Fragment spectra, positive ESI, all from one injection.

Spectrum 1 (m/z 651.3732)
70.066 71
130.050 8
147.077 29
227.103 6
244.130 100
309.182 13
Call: Ion formula probably C31H51N6O9+. Estimated probability 0.77. tR 7.6 min.
Peak formulas, by exact mass: 70.066 = C4H8N+; 130.050 = C5H8NO3+; 147.077 = C5H11N2O3+; 227.103 = C10H15N2O4+; 244.130 = C10H18N3O4+; 309.182 = C16H25N2O4+

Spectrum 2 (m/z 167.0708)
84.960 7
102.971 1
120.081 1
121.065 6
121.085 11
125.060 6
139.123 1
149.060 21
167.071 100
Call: [M+H]+ of C9H10O3; best candidate, uncertain: Paeonol, COc1ccc(C(C)=O)c(O)c1. Likely class: Organooxygen compounds. Estimated probability 0.68. tR 7.8 min.
Structure candidates for C9H10O3 [M+H]+, most likely first: Paeonol, COc1ccc(C(C)=O)c(O)c1 (0.68); 2'-Hydroxy-5'-methoxyacetophenone, COc1ccc(O)c(C(C)=O)c1 (0.05); COc1cccc(O)c1C(C)=O (0.05); none of these (0.22)
Peak formulas, by exact mass: 121.065 = C8H9O+; 125.060 = C7H9O2+; 149.060 = C9H9O2+; 167.071 = C9H11O3+ (precursor)

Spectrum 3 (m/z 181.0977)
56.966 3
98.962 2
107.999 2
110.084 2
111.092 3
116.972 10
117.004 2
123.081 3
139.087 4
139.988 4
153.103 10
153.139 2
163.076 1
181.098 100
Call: Ion formula probably C9H13N2O2+. The call may need more than this one scan. tR 7.8 min.

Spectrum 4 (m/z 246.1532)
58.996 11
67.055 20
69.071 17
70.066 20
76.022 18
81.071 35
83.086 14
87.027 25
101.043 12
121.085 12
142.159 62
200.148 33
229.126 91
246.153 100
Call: [M+H]+ of C12H23NO2S; best candidate, uncertain: 2-octyl-1,3-thiazolidine-4-carboxylic acid, CCCCCCCCC1NC(C(=O)O)CS1. Likely class: Carboxylic acids and derivatives. Estimated probability 0.69. tR 7.9 min.
Structure candidates for C12H23NO2S [M+H]+, most likely first: 2-octyl-1,3-thiazolidine-4-carboxylic acid, CCCCCCCCC1NC(C(=O)O)CS1 (0.69); none of these (0.31)
Peak formulas, by exact mass: 58.996 = C2H3S+; 67.055 = C5H7+; 69.071 = C5H9+; 70.066 = C4H8N+; 76.022 = C2H6NS+; 81.071 = C6H9+; 83.086 = C6H11+; 87.027 = C4H7S+; 101.043 = C5H9S+; 142.159 = C9H20N+; 200.148 = C11H22NS+; 229.126 = C12H21O2S+; 246.153 = C12H24NO2S+ (precursor)

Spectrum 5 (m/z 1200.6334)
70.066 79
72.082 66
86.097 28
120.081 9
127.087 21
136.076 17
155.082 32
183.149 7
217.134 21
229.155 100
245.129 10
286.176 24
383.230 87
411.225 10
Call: Low-mass fragments fit 155.082 C7H11N2O2+, 127.087 C6H11N2O+, 120.081 C8H10N+, 86.097 C5H12N+, 72.082 C4H10N+, 70.066 C4H8N+. Often a marker: 86.097 (leucine or isoleucine immonium), 70.066 (proline immonium); isomers are possible. Formula: undetermined. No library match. tR 7.9 min.

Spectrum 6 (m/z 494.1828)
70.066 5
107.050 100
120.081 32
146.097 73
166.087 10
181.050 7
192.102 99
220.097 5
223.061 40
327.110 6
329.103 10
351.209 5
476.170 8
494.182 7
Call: Ion C27H28NO8+, likely [M+H]+ of C27H27NO8; structure open. Likely class: Carboxylic acids and derivatives. Estimated probability 0.86. tR 8.0 min.
Peak formulas, by exact mass: 70.066 = C4H8N+; 107.050 = C7H7O+; 120.081 = C8H10N+; 146.097 = C10H12N+; 166.087 = C9H12NO2+; 181.050 = C9H9O4+; 192.102 = C11H14NO2+; 220.097 = C12H14NO3+; 223.061 = C11H11O5+; 329.103 = C18H17O6+; 476.170 = C27H26NO7+; 494.182 = C27H28NO8+ (precursor)

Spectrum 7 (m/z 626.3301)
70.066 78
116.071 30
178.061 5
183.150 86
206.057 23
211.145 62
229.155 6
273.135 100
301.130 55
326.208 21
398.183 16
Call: Ion C31H44N7O7+, likely [M+H]+ of C31H43N7O7; structure open. Estimated probability 0.83. tR 8.2 min.
Peak formulas, by exact mass: 70.066 = C4H8N+; 116.071 = C5H10NO2+; 178.061 = C8H8N3O2+; 183.150 = C10H19N2O+; 206.057 = C9H8N3O3+; 211.145 = C11H19N2O2+; 229.155 = C11H21N2O3+; 326.208 = C16H28N3O4+; 398.183 = C20H24N5O4+

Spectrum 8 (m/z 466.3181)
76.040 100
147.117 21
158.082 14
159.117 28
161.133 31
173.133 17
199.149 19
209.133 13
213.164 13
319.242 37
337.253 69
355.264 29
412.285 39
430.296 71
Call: [M+H]+ of C26H43NO6; best candidate, uncertain: glycohyocholic acid, CC(CCC(=O)NCC(=O)O)C1CCC2C3C(O)C(O)C4CC(O)CCC4(C)C3CCC12C. Likely class: Steroids and steroid derivatives. Estimated probability 0.69. tR 8.2 min.
Structure candidates for C26H43NO6 [M+H]+, most likely first: glycohyocholic acid, CC(CCC(=O)NCC(=O)O)C1CCC2C3C(O)C(O)C4CC(O)CCC4(C)C3CCC12C (0.69); none of these (0.31)
Peak formulas, by exact mass: 76.040 = C2H6NO2+; 147.117 = C11H15+; 158.082 = C7H12NO3+; 159.117 = C12H15+; 161.133 = C12H17+; 173.133 = C13H17+; 199.149 = C15H19+; 209.133 = C16H17+; 213.164 = C16H21+; 319.242 = C24H31+; 337.253 = C24H33O+; 355.264 = C24H35O2+; 412.285 = C26H38NO3+; 430.296 = C26H40NO4+

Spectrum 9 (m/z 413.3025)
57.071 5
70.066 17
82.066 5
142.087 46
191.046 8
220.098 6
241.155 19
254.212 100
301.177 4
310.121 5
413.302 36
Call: Formula candidates: C22H41N2O5+ (77% of fragment height). If right, neutral C22H40N2O5, [M+H]+. If C22H41N2O5+: assigned ions: 254.212 C15H28NO2+, 241.155 C12H21N2O3+, 220.098 C12H14NO3+, 142.087 C7H12NO2+, 82.066 C5H8N+, 70.066 C4H8N+, 57.071 C4H9+. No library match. tR 8.3 min.

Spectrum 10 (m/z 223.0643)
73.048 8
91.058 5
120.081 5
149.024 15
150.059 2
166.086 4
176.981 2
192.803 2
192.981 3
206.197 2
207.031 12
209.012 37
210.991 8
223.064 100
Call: Reads as metal adduct ion. Estimated probability 0.55. tR 8.4 min.

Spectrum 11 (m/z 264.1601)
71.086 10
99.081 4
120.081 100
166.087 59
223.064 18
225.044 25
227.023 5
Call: Tentatively 2-(4-methylpentanoylamino)-3-phenylpropanoic acid, CC(C)CCC(=O)NC(Cc1ccccc1)C(=O)O or a related isomer (C15H21NO3, [M+H]+). Likely class: Carboxylic acids and derivatives. Estimated probability 0.51. tR 8.5 min.
Structure candidates for C15H21NO3 [M+H]+, most likely first: Phe-C6:0, CCCCCC(=O)NC(Cc1ccccc1)C(=O)O (0.10); 2-(4-methylpentanoylamino)-3-phenylpropanoic acid, CC(C)CCC(=O)NC(Cc1ccccc1)C(=O)O (0.07); none of these (0.83)
Peak formulas, by exact mass: 71.086 = C5H11+; 120.081 = C8H10N+; 166.087 = C9H12NO2+

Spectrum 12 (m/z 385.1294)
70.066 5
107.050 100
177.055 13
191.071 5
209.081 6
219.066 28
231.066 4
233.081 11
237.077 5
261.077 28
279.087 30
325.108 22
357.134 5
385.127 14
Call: Ion formula probably C21H21O7+. Estimated probability 0.76. tR 8.5 min.
Peak formulas, by exact mass: 107.050 = C7H7O+; 177.055 = C10H9O3+; 191.071 = C11H11O3+; 209.081 = C11H13O4+; 219.066 = C12H11O4+; 231.066 = C13H11O4+; 233.081 = C13H13O4+; 237.077 = C12H13O5+; 261.077 = C14H13O5+; 279.087 = C14H15O6+; 325.108 = C19H17O5+; 357.134 = C20H21O6+; 385.127 = C21H21O7+ (precursor)

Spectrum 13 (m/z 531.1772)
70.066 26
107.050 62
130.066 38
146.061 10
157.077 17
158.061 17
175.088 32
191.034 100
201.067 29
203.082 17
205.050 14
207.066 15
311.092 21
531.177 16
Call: Low-mass fragments fit 157.077 C10H9N2+, 130.066 C9H8N+, 107.050 C7H7O+, 70.066 C4H8N+. Often a marker: 130.066 (indole methylene), 70.066 (proline immonium); isomers are possible. Formula candidates: C29H27N2O8+ (91% of fragment height). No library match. tR 8.6 min.

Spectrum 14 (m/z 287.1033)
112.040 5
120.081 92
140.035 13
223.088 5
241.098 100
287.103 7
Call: [M+H]+ of C15H14N2O4; best candidate, uncertain: O=C(NC(Cc1ccccc1)C(=O)O)c1ncccc1O. Likely class: Carboxylic acids and derivatives. Estimated probability 0.69. tR 8.6 min.
Structure candidates for C15H14N2O4 [M+H]+, most likely first: O=C(NC(Cc1ccccc1)C(=O)O)c1ncccc1O (0.69); none of these (0.31)
Peak formulas, by exact mass: 112.040 = C5H6NO2+; 120.081 = C8H10N+; 140.035 = C6H6NO3+; 223.088 = C14H11N2O+; 241.098 = C14H13N2O2+; 287.103 = C15H15N2O4+ (precursor)

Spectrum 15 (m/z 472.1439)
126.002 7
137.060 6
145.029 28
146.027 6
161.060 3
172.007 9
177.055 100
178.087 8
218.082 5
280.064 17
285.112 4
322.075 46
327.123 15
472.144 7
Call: Ion C24H26NO7S+, likely [M+H]+ of C24H25NO7S; structure open. Estimated probability 0.84. tR 8.6 min.
Structure candidates for C24H25NO7S [M+H]+, most likely first: COc1cc(C=CC(=O)C=C(C=Cc2ccc(O)c(OC)c2)NC(CS)C(=O)O)ccc1O (0.13); none of these (0.87)
Peak formulas, by exact mass: 126.002 = C5H4NOS+; 137.060 = C8H9O2+; 145.029 = C9H5O2+; 146.027 = C5H8NO2S+; 172.007 = C6H6NO3S+; 177.055 = C10H9O3+; 178.087 = C10H12NO2+; 218.082 = C12H12NO3+; 280.064 = C13H14NO4S+; 322.075 = C15H16NO5S+; 327.123 = C19H19O5+; 472.144 = C24H26NO7S+ (precursor)

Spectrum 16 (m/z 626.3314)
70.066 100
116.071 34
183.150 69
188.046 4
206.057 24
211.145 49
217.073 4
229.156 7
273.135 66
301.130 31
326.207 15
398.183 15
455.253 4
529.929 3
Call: Ion C31H44N7O7+, likely [M+H]+ of C31H43N7O7; structure open. Estimated probability 0.83. tR 8.7 min.
Peak formulas, by exact mass: 70.066 = C4H8N+; 116.071 = C5H10NO2+; 183.150 = C10H19N2O+; 188.046 = C9H6N3O2+; 206.057 = C9H8N3O3+; 211.145 = C11H19N2O2+; 229.156 = C11H21N2O3+; 398.183 = C20H24N5O4+

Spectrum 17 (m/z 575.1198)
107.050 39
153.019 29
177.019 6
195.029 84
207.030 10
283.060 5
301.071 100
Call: Ion formula probably C30H23O12+. Estimated probability 0.76. tR 8.7 min.
Peak formulas, by exact mass: 107.050 = C7H7O+; 153.019 = C7H5O4+; 177.019 = C9H5O4+; 195.029 = C9H7O5+; 207.030 = C10H7O5+; 301.071 = C16H13O6+

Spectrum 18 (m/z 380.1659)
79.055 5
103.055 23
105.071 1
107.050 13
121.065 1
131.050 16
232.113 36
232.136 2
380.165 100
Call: Ion C26H22NO2+, likely [M]+ of C26H22NO2; structure open. Estimated probability 0.74. tR 8.7 min.
Structure candidates for C26H22NO2 [M]+, most likely first: O=C(O)C(Cc1ccccc1)[n+]1cc(-c2ccccc2)cc(-c2ccccc2)c1 (in silico) (0.07); O=C(O)C(Cc1ccccc1)[n+]1c(-c2ccccc2)cccc1-c1ccccc1 (in silico) (0.05); none of these (0.88)
Peak formulas, by exact mass: 79.055 = C6H7+; 103.055 = C8H7+; 107.050 = C7H7O+; 121.065 = C8H9O+; 131.050 = C9H7O+; 232.113 = C17H14N+; 380.165 = C26H22NO2+ (precursor)

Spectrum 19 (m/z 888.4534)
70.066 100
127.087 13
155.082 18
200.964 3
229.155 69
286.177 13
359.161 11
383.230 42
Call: Low-mass fragments fit 155.082 C7H11N2O2+, 127.087 C6H11N2O+, 70.066 C4H8N+. Often a marker: 70.066 (proline immonium); isomers are possible. Formula: undetermined. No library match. tR 8.9 min.

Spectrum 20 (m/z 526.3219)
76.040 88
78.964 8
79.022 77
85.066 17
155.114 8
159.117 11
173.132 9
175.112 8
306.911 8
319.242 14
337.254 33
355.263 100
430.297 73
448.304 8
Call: Low-mass fragments fit 159.117 C12H15+, 85.066 C5H9O+, 76.040 C2H6NO2+. Formula: undetermined. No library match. tR 9.0 min.

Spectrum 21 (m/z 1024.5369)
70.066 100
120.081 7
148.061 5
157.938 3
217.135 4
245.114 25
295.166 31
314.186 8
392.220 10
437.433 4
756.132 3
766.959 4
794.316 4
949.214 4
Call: Low-mass fragments fit 120.081 C8H10N+, 70.066 C4H8N+. Often a marker: 70.066 (proline immonium); isomers are possible. Formula: undetermined. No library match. tR 9.1 min.

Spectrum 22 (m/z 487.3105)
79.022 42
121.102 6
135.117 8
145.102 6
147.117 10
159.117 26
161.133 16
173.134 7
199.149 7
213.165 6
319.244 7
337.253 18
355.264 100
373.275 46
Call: Low-mass fragments fit 173.134 C13H17+, 161.133 C12H17+, 159.117 C12H15+, 147.117 C11H15+, 145.102 C11H13+, 135.117 C10H15+, 121.102 C9H13+. Formula candidates: C26H47O6S+ (97% of fragment height). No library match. tR 9.2 min.

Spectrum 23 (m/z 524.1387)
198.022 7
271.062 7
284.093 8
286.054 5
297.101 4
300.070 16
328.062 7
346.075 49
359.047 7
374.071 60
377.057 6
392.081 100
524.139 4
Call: Ion formula probably C27H26NO8S+. Estimated probability 0.58. tR 9.2 min.
Peak formulas, by exact mass: 198.022 = C8H8NO3S+; 271.062 = C15H11O5+; 284.093 = C16H14NO4+; 286.054 = C15H12NO3S+; 300.070 = C16H14NO3S+; 346.075 = C17H16NO5S+; 374.071 = C18H16NO6S+; 392.081 = C18H18NO7S+; 524.139 = C27H26NO8S+ (precursor)

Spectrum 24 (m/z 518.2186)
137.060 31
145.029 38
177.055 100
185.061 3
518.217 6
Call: Formula candidates: C30H32NO7+ (86% of fragment height). If right, neutral C30H31NO7, [M+H]+. If C30H32NO7+: fragment formulas: 177.055 C10H9O3+, 145.029 C9H5O2+, 137.060 C8H9O2+. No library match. tR 9.7 min.

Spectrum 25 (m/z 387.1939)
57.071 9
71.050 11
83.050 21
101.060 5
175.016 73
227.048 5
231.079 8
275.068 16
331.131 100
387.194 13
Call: Ion formula probably C21H27N2O5+. Estimated probability 0.75. tR 10.2 min.
Peak formulas, by exact mass: 57.071 = C4H9+; 71.050 = C4H7O+; 83.050 = C5H7O+; 101.060 = C5H9O2+; 275.068 = C13H11N2O5+; 331.131 = C17H19N2O5+; 387.194 = C21H27N2O5+ (precursor)

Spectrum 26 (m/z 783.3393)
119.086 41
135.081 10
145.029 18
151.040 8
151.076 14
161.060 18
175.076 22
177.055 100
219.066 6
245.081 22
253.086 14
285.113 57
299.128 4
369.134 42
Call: Low-mass fragments fit 135.081 C9H11O+, 119.086 C9H11+. Formula: undetermined. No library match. tR 10.4 min.

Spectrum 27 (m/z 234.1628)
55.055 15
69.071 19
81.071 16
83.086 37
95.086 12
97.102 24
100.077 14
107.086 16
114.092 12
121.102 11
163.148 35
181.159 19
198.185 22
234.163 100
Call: Tentatively 12-chlorododecanamide, NC(=O)CCCCCCCCCCCCl or a related isomer (C12H24ClNO, [M+H]+). Estimated probability 0.65. tR 10.5 min.
Structure candidates for C12H24ClNO [M+H]+, most likely first: 12-chlorododecanamide, NC(=O)CCCCCCCCCCCCl (0.65); none of these (0.35)
Peak formulas, by exact mass: 55.055 = C4H7+; 69.071 = C5H9+; 81.071 = C6H9+; 83.086 = C6H11+; 95.086 = C7H11+; 97.102 = C7H13+; 100.077 = C5H10NO+; 107.086 = C8H11+; 114.092 = C6H12NO+; 121.102 = C9H13+; 198.185 = C12H24NO+; 234.163 = C12H25ClNO+ (precursor)

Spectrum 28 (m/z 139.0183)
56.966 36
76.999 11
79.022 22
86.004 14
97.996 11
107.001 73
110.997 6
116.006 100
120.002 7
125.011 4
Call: Reads as calcium adduct ion (CaC4H7N2O+). Estimated probability 0.92. tR 10.7 min.

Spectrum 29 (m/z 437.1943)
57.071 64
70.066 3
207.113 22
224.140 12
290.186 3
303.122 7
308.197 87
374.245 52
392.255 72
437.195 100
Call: Ion formula probably C24H30NaO6+. A better scan would help confirm this. tR 10.7 min.

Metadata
Sample origin: Bacteroides thetaiotaomicron
MS platform: Q Exactive
Method: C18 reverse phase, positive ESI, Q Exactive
Treatment: chemical mixture added
Time: 24 h
Strain: VPI-5482
Extract: methanol-water 1:1
Study: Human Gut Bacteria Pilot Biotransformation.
